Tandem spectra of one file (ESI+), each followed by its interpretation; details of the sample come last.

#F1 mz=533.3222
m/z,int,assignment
518.224,5,
500.212,10,
481.283,5,
480.291,6,
464.257,7,
463.267,32,
462.266,100,C26H40NO4S+ loss of H9NO3
416.322,7,
415.319,28,
398.315,6,
397.314,23,C24H45O2S+
379.298,5,
338.256,12,
337.251,50,
319.244,19,
293.233,5,C15H33O5+
253.193,8,
241.195,8,C18H25+
231.175,5,
229.160,5,
227.180,11,
227.144,18,
225.163,8,C17H21+
214.168,5,
213.164,15,C16H21+
211.150,10,C13H23S+
209.136,16,C13H21S+
208.067,20,
199.149,14,
185.133,9,C14H17+
173.133,5,C13H17+
159.118,5,
157.106,5,C9H17S+
145.099,7,C11H13+
126.023,22,C2H8NO3S+
109.104,6,
Call: C26H49N2O7S+; most likely C26H45NO7S as [M+NH4]+. No structure assigned. Retention time: 4.3 min.
Candidates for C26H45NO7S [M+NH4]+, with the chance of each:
CC(CCC(=O)NCCS(=O)(=O)O)C1CCC2C3(O)CCC4CC(O)CCC4(C)C3CC(O)C12C: 0.04
CC(CCC(=O)NCCS(=O)(=O)O)C1CCC2C3CC(O)C4CC(O)CCC4(C)C3CC(O)C12C: 0.04
CC1CC(O)CC2CC(O)C3C(CC(O)C4(C)C(C(C)CCC(=O)NCCS(=O)(=O)O)CCC34)C12: 0.04
other: 0.88

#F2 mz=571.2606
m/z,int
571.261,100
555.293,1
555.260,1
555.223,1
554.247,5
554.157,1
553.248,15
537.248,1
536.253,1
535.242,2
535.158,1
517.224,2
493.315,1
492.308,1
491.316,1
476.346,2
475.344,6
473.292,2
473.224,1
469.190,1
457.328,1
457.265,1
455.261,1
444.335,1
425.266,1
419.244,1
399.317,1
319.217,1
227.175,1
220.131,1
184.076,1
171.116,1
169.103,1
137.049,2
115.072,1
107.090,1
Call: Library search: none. No formula scored well. Losses from the precursor: H2O to 553.248, 2 H2O to 535.242. Retention time: 4.7 min.

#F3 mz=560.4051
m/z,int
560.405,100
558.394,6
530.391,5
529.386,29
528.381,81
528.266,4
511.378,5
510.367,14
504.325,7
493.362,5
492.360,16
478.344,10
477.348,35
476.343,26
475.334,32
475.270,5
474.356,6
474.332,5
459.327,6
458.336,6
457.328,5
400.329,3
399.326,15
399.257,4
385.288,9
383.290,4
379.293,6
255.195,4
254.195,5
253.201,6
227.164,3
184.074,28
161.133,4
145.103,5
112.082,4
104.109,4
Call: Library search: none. Candidate ion formulas, none certain: C30H59NO6P+ (97% of fragment height). Losses from the precursor: CH4O to 528.381. Retention time: 4.8 min.

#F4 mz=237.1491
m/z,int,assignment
192.145,6,
191.143,65,C13H19O+ loss of CH2O2
173.134,18,C13H17+ loss of CH2O2 + H2O
164.150,7,
163.149,32,C12H19+ loss of C2H2O3
162.106,7,
158.109,15,
150.095,6,
150.059,4,
149.133,7,C11H17+ loss of C3H4O3
149.096,49,C10H13O+ loss of C4H8O2
149.070,7,
148.089,4,
147.114,5,
144.094,4,
137.094,23,
137.067,6,
136.090,26,
135.116,14,C10H15+
135.082,60,C9H11O+
134.077,5,
133.100,10,C10H13+
131.087,14,
123.081,6,C8H11O+
122.106,9,
121.103,68,
121.063,9,C8H9O+
119.086,13,C9H11+
110.062,4,
109.067,9,
108.092,15,
107.087,100,C8H11+
106.077,7,
105.071,20,C8H9+
103.054,5,C8H7+
95.049,4,C6H7O+
Call: C14H21O3+; most likely C14H20O3 as [M+H]+. No structure assigned. Retention time: 5.1 min.

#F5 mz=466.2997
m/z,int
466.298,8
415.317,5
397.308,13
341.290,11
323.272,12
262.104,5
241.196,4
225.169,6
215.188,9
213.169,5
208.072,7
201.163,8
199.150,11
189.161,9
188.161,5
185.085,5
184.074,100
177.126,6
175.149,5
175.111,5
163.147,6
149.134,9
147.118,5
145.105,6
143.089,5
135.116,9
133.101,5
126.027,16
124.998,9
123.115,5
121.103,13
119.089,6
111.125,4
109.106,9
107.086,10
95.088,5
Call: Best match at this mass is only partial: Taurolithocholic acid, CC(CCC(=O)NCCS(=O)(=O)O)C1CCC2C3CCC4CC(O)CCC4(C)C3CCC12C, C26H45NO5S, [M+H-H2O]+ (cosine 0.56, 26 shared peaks). No formula scored well. Low-mass fragments fit 107.086 C8H11+. Retention time: 5.3 min.

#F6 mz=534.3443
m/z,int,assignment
464.288,7,
463.285,22,C27H43O4S+ loss of H9NO3
462.269,6,
402.343,8,
401.340,42,C24H49O2S+
400.326,14,
399.325,45,C24H47O2S+
385.332,5,
384.333,34,
383.329,100,
366.327,8,
365.319,36,C24H45S+
299.233,6,
273.222,7,
271.239,9,C20H31+
257.223,7,C19H29+
255.213,12,
255.189,6,
253.195,11,C19H25+
241.199,5,C15H29S+
231.176,7,
227.181,7,
215.183,9,C13H27S+
213.167,10,C13H25S+
201.165,9,
199.146,5,C15H19+
187.148,7,C14H19+
184.076,9,C12H10NO+
161.135,12,C9H21S+
159.119,11,C9H19S+
149.132,6,C11H17+
147.119,12,C8H19S+
145.103,12,C8H17S+
133.100,5,C10H13+
109.103,7,
107.086,5,C8H11+
Call: Composition C27H52NO7S+; not identified further. Likely class: Steroids and steroid derivatives. Retention time: 5.4 min.

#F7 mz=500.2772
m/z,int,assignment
498.346,16,
464.276,4,
443.251,5,C23H40O6P+ loss of C2H3NO
399.335,3,
384.321,3,
359.260,10,C23H35O3+
347.257,7,C22H35O3+
345.236,8,
328.264,6,C22H34NO+
323.260,7,C20H35O3+
319.229,3,
215.167,5,
202.170,4,
201.167,3,
197.136,4,
186.057,5,C11H8NO2+
185.136,5,
185.076,11,
184.074,100,
181.030,5,
173.137,5,
159.124,4,
149.136,4,
146.985,15,C4H4O4P+
145.104,4,
140.066,4,
137.050,4,
133.105,4,
126.027,6,
125.003,22,
119.082,4,
107.088,5,
105.110,4,
105.074,3,
104.109,64,
95.086,4,C7H11+
Call: Composition C25H43NO7P+; not identified further. Likely class: Glycerophospholipids. A better scan would help confirm this. Retention time: 5.6 min.

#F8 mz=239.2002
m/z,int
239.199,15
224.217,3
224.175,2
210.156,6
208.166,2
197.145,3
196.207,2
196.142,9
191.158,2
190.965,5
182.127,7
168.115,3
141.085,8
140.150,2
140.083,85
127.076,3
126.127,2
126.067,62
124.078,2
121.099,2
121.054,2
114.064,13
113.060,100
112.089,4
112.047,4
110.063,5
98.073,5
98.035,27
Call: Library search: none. Candidate ion formulas, none certain: C15H27O2+ (61% of fragment height). Retention time: 6.0 min.

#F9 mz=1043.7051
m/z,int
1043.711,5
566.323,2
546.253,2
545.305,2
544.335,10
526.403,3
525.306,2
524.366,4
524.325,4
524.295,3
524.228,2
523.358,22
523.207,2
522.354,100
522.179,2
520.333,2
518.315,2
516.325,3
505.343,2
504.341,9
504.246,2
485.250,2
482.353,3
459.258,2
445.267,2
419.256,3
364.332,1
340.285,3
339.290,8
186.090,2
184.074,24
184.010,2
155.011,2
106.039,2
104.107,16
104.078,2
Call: Composition C52H105N2O14P2+; not identified further. Much of the strong signal is not assigned to this ion. Retention time: 6.1 min.

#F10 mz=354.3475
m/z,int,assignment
354.347,100,C21H44N3O+ precursor
352.329,2,
338.342,1,
337.336,6,
336.336,28,C21H42N3+ loss of H2O
334.323,1,
322.318,1,C20H40N3+ loss of CH4O
309.320,1,
308.315,2,
308.267,1,
307.309,7,C20H39N2+ loss of CH5NO
280.306,1,
277.273,1,
276.262,1,
266.279,2,
240.271,1,
184.070,1,
163.148,1,
149.027,1,
137.067,1,
Call: Best ion formula, uncertain: C21H44N3O+. Retention time: 6.2 min.

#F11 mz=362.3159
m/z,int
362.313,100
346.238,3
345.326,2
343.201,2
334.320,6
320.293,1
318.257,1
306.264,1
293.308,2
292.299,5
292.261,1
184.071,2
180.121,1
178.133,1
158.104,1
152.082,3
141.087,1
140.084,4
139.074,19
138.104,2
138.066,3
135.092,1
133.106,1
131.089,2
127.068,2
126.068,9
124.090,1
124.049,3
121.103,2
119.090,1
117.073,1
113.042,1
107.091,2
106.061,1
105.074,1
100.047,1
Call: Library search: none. Candidate ion formulas, none certain: C22H40N3O+ (60% of fragment height). Losses from the precursor: CO to 334.320. Retention time: 6.3 min.

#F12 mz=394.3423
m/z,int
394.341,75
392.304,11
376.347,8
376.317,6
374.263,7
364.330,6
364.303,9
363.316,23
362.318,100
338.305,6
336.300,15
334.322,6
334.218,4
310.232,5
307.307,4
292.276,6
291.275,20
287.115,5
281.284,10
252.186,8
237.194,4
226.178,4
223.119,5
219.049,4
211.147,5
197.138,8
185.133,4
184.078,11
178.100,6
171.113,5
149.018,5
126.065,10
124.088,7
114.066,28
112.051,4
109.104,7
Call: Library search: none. Candidate ion formulas, none certain: C23H44N3O2+ (61% of fragment height). Losses from the precursor: CH4O to 362.318. Retention time: 6.3 min.

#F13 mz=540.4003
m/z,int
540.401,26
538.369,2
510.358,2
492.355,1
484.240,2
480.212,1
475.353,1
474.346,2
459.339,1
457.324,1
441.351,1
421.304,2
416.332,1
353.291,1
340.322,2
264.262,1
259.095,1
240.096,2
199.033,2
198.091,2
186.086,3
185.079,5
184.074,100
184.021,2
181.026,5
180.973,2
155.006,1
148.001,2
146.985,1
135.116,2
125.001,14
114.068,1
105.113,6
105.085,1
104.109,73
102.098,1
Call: Composition C27H59NO7P+; not identified further. Retention time: 6.4 min.

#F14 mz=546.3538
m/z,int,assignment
546.349,9,C26H54NNaO7P+ precursor
544.415,2,
544.374,2,
544.283,2,
489.278,4,
489.228,2,
488.280,32,
488.199,2,
487.278,100,C23H45NaO7P+ loss of C3H9N
487.190,6,
486.261,2,
485.302,3,
485.268,3,
485.235,2,
443.260,2,
443.231,2,
403.199,2,
342.314,5,
342.229,2,
341.305,21,C21H41O3+
297.184,2,
291.224,3,
247.208,4,C17H27O+
208.003,3,
184.073,20,
176.996,2,
170.099,2,
166.100,2,
165.095,2,
147.984,2,
146.984,22,C4H4O4P+
140.065,2,
133.086,2,
121.064,2,
104.109,34,
104.083,2,
Call: Tentatively the lipid LPC 18:0 (C26H54NO7P, [M+Na]+). Retention time: 6.4 min.

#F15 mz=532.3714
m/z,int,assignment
489.322,2,
475.274,3,
474.301,27,
473.300,100,C23H47NaO6P+ loss of C3H9N
418.337,2,
417.331,2,
400.324,3,
399.330,11,
399.203,2,
381.268,2,
277.233,7,
277.207,3,
276.230,10,
251.204,3,
229.169,2,
212.041,2,
208.066,3,
195.003,7,
192.140,2,
187.144,3,
185.053,2,
184.075,6,
176.995,3,
171.111,2,
169.099,3,
164.997,2,
159.110,3,
152.058,5,
147.113,2,
146.984,11,C4H4O4P+
146.009,3,
134.100,2,
105.111,6,
104.106,9,C5H14NO+
96.045,3,
95.089,3,
Call: C26H56NNaO6P+; most likely C26H56NO6P as [M+Na]+. No structure assigned. Retention time: 6.6 min.

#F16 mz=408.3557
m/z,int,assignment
408.353,22,C24H46N3O2+ precursor
406.285,2,
378.333,3,
377.331,26,
377.267,2,
376.329,100,C23H42N3O+ loss of CH4O
364.333,8,C22H42N3O+ loss of C2H4O
364.254,2,
360.286,2,
348.330,10,
348.283,3,
336.288,2,
332.305,3,
305.295,5,C20H37N2+
266.283,2,
266.211,2,
265.268,2,
250.182,2,
184.074,9,
162.951,2,
138.067,2,
137.137,2,
128.071,4,
126.068,8,
126.021,3,
110.110,2,
109.100,4,C8H13+
108.016,2,
95.079,2,
Call: Best ion formula, uncertain: C24H46N3O2+. Retention time: 6.6 min.

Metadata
Source given for the study: animalia
Acquired on: maXis
Preparation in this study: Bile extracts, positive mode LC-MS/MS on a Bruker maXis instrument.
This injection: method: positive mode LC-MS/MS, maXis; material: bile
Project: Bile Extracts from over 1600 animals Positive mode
